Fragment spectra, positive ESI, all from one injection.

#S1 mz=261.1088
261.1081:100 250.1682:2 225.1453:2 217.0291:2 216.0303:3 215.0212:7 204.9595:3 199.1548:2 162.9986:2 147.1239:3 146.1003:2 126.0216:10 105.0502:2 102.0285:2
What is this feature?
Composition C13H18NaO4+; not identified further. Another ion of the same compound would help confirm this. Retention time: 4.4 min.

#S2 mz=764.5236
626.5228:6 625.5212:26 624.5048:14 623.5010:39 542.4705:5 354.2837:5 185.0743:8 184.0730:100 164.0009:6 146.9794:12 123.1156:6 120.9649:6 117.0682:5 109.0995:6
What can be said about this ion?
Neutral losses: C2H8NO4P to 623.5010. Peaks explained: 625.5212 C41H69O4+, 542.4705 C32H65NO3P+, 184.0730 C5H15NO4P+, 123.1156 C9H15+, 117.0682 C9H9+, 109.0995 C8H13+. Best ion formula, uncertain: C43H75NO8P+. Class: Glycerophospholipids. Retention time: 7.4 min.

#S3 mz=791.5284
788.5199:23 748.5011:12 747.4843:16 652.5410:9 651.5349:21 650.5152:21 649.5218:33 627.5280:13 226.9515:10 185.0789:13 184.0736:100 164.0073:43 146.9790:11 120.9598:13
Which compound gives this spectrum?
Best ion formula, uncertain: C44H76N2O8P+. Retention time: 9.0 min.

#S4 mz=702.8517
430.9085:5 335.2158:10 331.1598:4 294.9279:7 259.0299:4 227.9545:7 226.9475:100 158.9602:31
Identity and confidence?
Probably not a sample metabolite as such: salt cluster ion, C7H14O21P2Na9+. Retention time: 11.8 min.

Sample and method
Source given for the study: animalia
MS platform: maXis
Preparation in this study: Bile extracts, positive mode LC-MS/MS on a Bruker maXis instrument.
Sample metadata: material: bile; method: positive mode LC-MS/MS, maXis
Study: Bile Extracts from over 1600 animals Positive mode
